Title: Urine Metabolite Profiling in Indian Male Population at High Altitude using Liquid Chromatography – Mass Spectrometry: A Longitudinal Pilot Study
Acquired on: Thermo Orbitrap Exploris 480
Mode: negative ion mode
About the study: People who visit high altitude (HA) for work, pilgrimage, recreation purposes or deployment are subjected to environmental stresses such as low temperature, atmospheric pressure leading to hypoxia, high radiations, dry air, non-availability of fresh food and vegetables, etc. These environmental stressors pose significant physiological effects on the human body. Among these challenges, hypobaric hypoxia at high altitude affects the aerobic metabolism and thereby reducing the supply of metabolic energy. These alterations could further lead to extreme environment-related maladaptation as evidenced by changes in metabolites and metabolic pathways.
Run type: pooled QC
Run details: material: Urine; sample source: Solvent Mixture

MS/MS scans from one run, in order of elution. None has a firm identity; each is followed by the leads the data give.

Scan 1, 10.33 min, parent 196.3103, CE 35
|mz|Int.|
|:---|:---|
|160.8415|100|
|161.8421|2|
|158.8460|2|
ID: Reads as inorganic or metal-containing ion.

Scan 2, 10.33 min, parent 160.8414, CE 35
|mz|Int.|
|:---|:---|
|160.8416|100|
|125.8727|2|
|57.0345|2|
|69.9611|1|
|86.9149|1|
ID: Reads as inorganic or metal-containing ion. This scan alone may not settle the call.

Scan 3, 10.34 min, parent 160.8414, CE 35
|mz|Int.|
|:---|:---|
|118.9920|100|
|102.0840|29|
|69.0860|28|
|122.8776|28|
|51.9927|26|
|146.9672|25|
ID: Reads as inorganic or metal-containing ion. This scan alone may not settle the call.

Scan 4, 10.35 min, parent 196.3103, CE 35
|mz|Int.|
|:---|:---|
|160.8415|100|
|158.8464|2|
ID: Reads as inorganic or metal-containing ion.

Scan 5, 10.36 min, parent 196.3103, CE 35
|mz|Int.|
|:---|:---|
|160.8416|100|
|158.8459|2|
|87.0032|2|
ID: Reads as inorganic or metal-containing ion.

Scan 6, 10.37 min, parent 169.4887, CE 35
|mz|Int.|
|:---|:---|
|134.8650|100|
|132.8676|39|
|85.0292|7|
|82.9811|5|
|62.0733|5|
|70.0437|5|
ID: Reads as inorganic or metal-containing ion.

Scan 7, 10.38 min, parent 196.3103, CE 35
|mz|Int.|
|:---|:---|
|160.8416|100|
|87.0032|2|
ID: Reads as inorganic or metal-containing ion.

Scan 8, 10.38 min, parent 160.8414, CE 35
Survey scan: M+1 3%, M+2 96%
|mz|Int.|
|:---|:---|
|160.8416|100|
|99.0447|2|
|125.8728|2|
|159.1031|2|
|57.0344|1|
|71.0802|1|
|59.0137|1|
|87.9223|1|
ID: Reads as inorganic or metal-containing ion. This scan alone may not settle the call.
